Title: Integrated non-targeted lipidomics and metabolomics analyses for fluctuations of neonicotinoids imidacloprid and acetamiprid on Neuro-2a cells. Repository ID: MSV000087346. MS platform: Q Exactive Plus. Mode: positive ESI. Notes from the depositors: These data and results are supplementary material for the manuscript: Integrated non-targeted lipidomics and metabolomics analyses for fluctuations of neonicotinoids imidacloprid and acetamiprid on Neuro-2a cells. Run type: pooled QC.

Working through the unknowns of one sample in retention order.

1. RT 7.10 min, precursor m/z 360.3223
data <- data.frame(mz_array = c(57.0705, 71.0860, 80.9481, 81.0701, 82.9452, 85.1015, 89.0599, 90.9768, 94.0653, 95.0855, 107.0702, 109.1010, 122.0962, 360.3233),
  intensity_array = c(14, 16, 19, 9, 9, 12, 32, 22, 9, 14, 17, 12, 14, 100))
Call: Ion formula C22H43NNaO+; adduct and structure open. Class: Fatty Acyls. This ion alone may not settle the call. Estimated probability 0.95.
Annotated peaks: 360.3233 C22H43NNaO+ precursor; 122.0962 C8H12N+; 109.1010 C8H13+; 95.0855 C7H11+; 94.0653 C6H8N+; 85.1015 C6H13+; 81.0701 C6H9+; 71.0860 C5H11+; 57.0705 C4H9+

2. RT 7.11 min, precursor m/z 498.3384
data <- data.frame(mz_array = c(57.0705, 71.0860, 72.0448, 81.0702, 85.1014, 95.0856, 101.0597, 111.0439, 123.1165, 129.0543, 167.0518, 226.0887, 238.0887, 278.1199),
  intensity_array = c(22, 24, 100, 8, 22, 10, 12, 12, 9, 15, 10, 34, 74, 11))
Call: Best ion formula, uncertain: C31H48NO2S+. Estimated probability 0.52.
Annotated peaks: 278.1199 C15H20NO2S+; 238.0887 C12H16NO2S+; 226.0887 C11H16NO2S+; 167.0518 C9H11OS+; 111.0439 C6H7O2+; 101.0597 C5H9O2+; 95.0856 C7H11+; 85.1014 C6H13+; 81.0702 C6H9+; 72.0448 C3H6NO+; 71.0860 C5H11+; 57.0705 C4H9+

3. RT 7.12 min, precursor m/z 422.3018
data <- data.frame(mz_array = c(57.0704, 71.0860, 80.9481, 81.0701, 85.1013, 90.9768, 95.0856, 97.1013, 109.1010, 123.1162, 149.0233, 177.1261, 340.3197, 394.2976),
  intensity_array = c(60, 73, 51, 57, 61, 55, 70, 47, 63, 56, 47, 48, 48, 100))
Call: Fragments with one fitting formula: 109.1010 C8H13+, 97.1013 C7H13+, 95.0856 C7H11+, 85.1013 C6H13+, 81.0701 C6H9+, 71.0860 C5H11+, 57.0704 C4H9+. No formula scored well. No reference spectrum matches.

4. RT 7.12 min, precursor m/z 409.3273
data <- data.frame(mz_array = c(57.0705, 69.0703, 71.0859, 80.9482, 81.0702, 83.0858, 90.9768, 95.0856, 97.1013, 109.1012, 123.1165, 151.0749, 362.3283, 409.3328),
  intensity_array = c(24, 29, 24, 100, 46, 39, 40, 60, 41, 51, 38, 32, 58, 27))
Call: Fragments with one fitting formula: 109.1012 C8H13+, 97.1013 C7H13+, 95.0856 C7H11+, 83.0858 C6H11+, 81.0702 C6H9+, 71.0859 C5H11+, 69.0703 C5H9+. No formula scored well. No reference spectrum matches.

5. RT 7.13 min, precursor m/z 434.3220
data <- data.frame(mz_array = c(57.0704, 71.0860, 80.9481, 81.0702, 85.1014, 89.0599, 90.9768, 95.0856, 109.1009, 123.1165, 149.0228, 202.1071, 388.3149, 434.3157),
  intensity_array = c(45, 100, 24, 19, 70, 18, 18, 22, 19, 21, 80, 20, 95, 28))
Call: Fragments with one fitting formula: 149.0228 C8H5O3+, 109.1009 C8H13+, 95.0856 C7H11+, 89.0599 C4H9O2+, 85.1014 C6H13+, 81.0702 C6H9+, 71.0860 C5H11+, 57.0704 C4H9+. No formula scored well. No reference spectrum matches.

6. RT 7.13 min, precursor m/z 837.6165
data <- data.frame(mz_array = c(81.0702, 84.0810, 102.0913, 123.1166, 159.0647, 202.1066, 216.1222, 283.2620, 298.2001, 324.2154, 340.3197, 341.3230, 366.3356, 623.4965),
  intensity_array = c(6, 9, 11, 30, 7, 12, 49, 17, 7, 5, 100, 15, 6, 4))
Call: Fragments with one fitting formula: 102.0913 C5H12NO+, 84.0810 C5H10N+, 81.0702 C6H9+. No formula scored well. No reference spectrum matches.

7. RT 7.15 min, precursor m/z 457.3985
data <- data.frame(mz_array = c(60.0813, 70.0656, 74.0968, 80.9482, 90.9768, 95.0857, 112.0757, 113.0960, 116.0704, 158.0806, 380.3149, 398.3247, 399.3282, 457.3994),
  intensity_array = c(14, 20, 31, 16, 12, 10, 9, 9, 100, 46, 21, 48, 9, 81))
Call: Fragments with one fitting formula: 116.0704 C5H10NO2+, 113.0960 C7H13O+, 112.0757 C6H10NO+, 95.0857 C7H11+, 74.0968 C4H12N+, 70.0656 C4H8N+, 60.0813 C3H10N+. No formula scored well. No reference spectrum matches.

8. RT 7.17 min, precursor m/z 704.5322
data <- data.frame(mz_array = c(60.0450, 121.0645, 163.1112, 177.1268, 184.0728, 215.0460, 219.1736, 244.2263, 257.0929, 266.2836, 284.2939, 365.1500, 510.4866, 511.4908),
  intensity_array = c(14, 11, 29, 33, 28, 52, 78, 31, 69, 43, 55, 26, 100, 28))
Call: Fragments with one fitting formula: 121.0645 C8H9O+. No formula scored well. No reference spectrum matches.

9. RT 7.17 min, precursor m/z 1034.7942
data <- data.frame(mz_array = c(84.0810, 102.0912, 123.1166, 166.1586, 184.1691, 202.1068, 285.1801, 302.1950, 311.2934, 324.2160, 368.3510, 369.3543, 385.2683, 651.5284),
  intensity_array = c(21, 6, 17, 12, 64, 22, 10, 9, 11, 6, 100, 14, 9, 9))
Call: Fragments with one fitting formula: 166.1586 C11H20N+, 102.0912 C5H12NO+, 84.0810 C5H10N+. No formula scored well. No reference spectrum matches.

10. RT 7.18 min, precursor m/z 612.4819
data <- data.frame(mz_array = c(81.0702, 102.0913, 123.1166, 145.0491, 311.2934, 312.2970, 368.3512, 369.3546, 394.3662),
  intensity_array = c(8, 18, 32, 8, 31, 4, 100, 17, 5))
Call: Best ion formula, uncertain: C35H66NO7+. Estimated probability 0.62.
Chance of each structure for C35H65NO7 [M+H]+: CCCCCCCCCCCCCCCCCC(=O)OCCN1C(C)(C)CC(OC(=O)CCC(=O)OCCO)CC1(C)C (in silico): 20%; none of these: 80%
Annotated peaks: 368.3512 C23H46NO2+; 311.2934 C20H39O2+; 145.0491 C6H9O4+; 102.0913 C5H12NO+; 81.0702 C6H9+

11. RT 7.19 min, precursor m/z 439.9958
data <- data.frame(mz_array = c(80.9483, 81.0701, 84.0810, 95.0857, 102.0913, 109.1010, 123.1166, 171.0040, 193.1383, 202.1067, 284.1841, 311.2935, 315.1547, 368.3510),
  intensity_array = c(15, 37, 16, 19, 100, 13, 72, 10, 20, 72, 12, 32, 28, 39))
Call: Fragments with one fitting formula: 109.1010 C8H13+, 102.0913 C5H12NO+, 95.0857 C7H11+, 84.0810 C5H10N+, 81.0701 C6H9+. No formula scored well. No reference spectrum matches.

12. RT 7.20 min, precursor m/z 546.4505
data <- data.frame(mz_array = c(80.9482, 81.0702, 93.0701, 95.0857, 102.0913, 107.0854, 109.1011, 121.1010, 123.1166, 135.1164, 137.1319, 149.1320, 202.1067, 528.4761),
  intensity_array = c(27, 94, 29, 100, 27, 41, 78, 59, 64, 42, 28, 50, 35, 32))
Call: Formula candidates: C34H60NO4+, score 0.83. Assuming C34H60NO4+: assigned ions: 202.1067 C9H16NO4+, 149.1320 C11H17+, 137.1319 C10H17+, 135.1164 C10H15+, 109.1011 C8H13+, 107.0854 C8H11+, 95.0857 C7H11+, 93.0701 C7H9+, 81.0702 C6H9+. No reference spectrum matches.

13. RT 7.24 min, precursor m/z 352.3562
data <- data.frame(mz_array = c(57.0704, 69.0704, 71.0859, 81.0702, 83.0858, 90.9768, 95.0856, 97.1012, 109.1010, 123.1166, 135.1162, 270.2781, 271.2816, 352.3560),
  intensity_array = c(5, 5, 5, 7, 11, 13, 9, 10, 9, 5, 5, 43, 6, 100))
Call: Formula candidates: C23H46NO+, score 0.76. The first would be C23H45NO as [M+H]+. Assuming C23H46NO+: fragments: 270.2781 C17H36NO+, 135.1162 C10H15+, 109.1010 C8H13+, 97.1012 C7H13+, 95.0856 C7H11+, 83.0858 C6H11+, 81.0702 C6H9+, 71.0859 C5H11+, 69.0704 C5H9+, 57.0704 C4H9+. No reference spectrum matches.

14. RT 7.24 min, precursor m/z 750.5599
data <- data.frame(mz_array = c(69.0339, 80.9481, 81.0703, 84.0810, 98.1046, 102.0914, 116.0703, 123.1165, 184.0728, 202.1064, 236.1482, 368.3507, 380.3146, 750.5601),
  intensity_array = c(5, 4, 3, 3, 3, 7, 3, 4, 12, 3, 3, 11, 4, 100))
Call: Fragments with one fitting formula: 116.0703 C5H10NO2+, 102.0914 C5H12NO+, 84.0810 C5H10N+, 81.0703 C6H9+, 69.0339 C4H5O+. No formula scored well. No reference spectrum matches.

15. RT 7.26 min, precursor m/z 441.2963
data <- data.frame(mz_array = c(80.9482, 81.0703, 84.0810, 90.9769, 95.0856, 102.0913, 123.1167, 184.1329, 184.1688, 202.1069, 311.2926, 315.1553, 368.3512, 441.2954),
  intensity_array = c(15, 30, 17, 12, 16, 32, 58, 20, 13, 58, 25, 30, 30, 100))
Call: Fragments with one fitting formula: 102.0913 C5H12NO+, 95.0856 C7H11+, 84.0810 C5H10N+, 81.0703 C6H9+. No formula scored well. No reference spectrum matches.

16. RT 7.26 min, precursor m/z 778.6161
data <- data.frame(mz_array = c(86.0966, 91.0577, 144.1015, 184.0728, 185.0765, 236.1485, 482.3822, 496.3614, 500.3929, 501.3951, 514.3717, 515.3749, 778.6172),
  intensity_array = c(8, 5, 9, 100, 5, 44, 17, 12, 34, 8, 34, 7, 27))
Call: Fragments with one fitting formula: 144.1015 C7H14NO2+, 86.0966 C5H12N+. No formula scored well. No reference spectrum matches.

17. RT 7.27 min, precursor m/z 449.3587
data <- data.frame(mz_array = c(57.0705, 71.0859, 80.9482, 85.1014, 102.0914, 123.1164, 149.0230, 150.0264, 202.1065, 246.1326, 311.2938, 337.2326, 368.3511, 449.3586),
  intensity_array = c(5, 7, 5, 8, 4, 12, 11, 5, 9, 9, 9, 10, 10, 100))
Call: Best ion formula, uncertain: C26H50NaO4+. A better scan would help confirm this.

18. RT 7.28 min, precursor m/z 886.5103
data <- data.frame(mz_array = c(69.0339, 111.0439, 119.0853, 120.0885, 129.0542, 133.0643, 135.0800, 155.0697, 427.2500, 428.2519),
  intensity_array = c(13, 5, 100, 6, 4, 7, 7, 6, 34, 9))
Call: Fragments with one fitting formula: 135.0800 C9H11O+, 133.0643 C9H9O+, 119.0853 C9H11+, 111.0439 C6H7O2+, 69.0339 C4H5O+. No formula scored well. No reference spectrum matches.

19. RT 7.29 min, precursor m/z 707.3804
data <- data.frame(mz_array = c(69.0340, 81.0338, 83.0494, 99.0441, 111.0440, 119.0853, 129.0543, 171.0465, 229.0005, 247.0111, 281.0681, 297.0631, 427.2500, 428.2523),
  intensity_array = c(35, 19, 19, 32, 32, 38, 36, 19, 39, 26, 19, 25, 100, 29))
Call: Fragments with one fitting formula: 129.0543 C6H9O3+, 119.0853 C9H11+, 111.0440 C6H7O2+, 99.0441 C5H7O2+, 83.0494 C5H7O+, 81.0338 C5H5O+, 69.0340 C4H5O+. Formula candidates: C38H59O10S+, score 0.24. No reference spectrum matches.

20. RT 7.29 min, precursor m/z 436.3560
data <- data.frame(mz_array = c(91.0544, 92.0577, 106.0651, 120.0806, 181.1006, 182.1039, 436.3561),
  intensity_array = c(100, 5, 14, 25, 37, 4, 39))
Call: [M+H]+ of C30H45NO; a weak lead is N,N-dibenzylhexadecanamide, CCCCCCCCCCCCCCCC(=O)N(Cc1ccccc1)Cc1ccccc1 or something close to it. Estimated probability 0.67.
Chance of each structure for C30H45NO [M+H]+: N,N-dibenzylhexadecanamide, CCCCCCCCCCCCCCCC(=O)N(Cc1ccccc1)Cc1ccccc1: 67%; none of these: 33%
Annotated peaks: 436.3561 C30H46NO+ precursor; 181.1006 C14H13+; 120.0806 C8H10N+; 106.0651 C7H8N+; 91.0544 C7H7+

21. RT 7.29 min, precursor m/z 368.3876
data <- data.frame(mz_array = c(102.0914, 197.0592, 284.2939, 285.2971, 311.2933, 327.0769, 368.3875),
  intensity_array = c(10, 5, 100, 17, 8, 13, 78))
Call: C24H50NO+; most likely C24H49NO as [M+H]+. No structure assigned. Estimated probability 0.85.
Chance of each structure for C24H49NO [M+H]+: N-hexyloctadecanamide, CCCCCCCCCCCCCCCCCC(=O)NCCCCCC: 10%; none of these: 90%
Annotated peaks: 368.3875 C24H50NO+ precursor; 284.2939 C18H38NO+ (loss of C6H12); 102.0914 C5H12NO+

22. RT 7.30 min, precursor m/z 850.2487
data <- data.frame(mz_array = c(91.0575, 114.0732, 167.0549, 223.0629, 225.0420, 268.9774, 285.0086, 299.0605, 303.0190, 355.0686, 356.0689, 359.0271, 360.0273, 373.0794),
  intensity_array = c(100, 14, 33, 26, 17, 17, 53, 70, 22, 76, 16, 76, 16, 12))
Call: Likely siloxane background ion. Estimated probability 0.95.

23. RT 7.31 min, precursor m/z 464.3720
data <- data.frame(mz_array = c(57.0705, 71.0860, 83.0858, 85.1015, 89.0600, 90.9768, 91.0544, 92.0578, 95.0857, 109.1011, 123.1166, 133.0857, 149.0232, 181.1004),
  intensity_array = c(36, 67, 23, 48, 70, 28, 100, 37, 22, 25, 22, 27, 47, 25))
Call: Best ion formula, uncertain: C28H50NO4+. Estimated probability 0.70.
Annotated peaks: 181.1004 C14H13+; 149.0232 C8H5O3+; 109.1011 C8H13+; 95.0857 C7H11+; 91.0544 C7H7+; 85.1015 C6H13+; 83.0858 C6H11+; 71.0860 C5H11+; 57.0705 C4H9+

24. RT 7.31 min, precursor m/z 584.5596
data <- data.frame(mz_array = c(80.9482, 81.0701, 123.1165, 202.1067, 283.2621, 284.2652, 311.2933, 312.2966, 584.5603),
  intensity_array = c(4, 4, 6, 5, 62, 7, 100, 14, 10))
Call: [M+NH4]+ of C36H70O4; a weak lead is 2-hexadecanoyloxypropyl heptadecanoate, CCCCCCCCCCCCCCCCC(=O)OCC(C)OC(=O)CCCCCCCCCCCCCCC or something close to it. Estimated probability 0.51.
Annotated peaks: 584.5603 C36H74NO4+ precursor; 311.2933 C20H39O2+; 283.2621 C18H35O2+; 81.0701 C6H9+

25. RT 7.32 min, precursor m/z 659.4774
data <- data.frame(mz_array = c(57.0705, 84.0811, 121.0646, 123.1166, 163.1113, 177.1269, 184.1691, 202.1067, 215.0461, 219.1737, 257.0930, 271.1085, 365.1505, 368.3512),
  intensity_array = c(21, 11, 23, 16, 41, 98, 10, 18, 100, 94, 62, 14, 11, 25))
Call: Fragments with one fitting formula: 163.1113 C11H15O+, 121.0646 C8H9O+, 84.0811 C5H10N+. No formula scored well. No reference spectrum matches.

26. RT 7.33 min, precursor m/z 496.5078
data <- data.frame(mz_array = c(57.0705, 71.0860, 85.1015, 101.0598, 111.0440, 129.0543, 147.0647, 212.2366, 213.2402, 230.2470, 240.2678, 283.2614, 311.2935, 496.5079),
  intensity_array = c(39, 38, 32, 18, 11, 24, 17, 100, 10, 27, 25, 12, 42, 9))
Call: Fragments with one fitting formula: 129.0543 C6H9O3+, 111.0440 C6H7O2+, 101.0598 C5H9O2+, 85.1015 C6H13+, 71.0860 C5H11+. No formula scored well. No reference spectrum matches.

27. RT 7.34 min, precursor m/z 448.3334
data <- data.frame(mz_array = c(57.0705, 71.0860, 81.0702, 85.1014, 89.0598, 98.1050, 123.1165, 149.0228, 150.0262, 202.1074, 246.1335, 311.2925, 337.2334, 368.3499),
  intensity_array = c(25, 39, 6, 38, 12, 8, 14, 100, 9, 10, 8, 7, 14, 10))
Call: Fragments with one fitting formula: 149.0228 C8H5O3+, 89.0598 C4H9O2+, 85.1014 C6H13+, 81.0702 C6H9+, 71.0860 C5H11+. No formula scored well. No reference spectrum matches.

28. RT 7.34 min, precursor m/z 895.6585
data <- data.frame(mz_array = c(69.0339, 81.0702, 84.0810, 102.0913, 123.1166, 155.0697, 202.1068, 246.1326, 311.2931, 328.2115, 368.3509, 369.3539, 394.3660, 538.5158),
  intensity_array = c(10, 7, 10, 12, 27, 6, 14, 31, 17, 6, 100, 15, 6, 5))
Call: Fragments with one fitting formula: 102.0913 C5H12NO+, 84.0810 C5H10N+, 81.0702 C6H9+, 69.0339 C4H5O+. No formula scored well. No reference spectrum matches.

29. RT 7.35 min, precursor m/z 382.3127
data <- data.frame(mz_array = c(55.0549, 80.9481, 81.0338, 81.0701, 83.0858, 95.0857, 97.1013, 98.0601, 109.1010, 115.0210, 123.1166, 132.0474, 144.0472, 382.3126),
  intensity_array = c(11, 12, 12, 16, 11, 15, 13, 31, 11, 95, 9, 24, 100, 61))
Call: Formula candidates: C23H44NOS+, score 0.52. The first would be C23H43NOS as [M+H]+. Assuming C23H44NOS+: main product ions: 144.0472 C6H10NOS+, 132.0474 C5H10NOS+, 115.0210 C5H7OS+, 109.1010 C8H13+, 98.0601 C5H8NO+, 97.1013 C7H13+, 95.0857 C7H11+, 83.0858 C6H11+, 81.0701 C6H9+, 81.0338 C5H5O+, 55.0549 C4H7+. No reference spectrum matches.
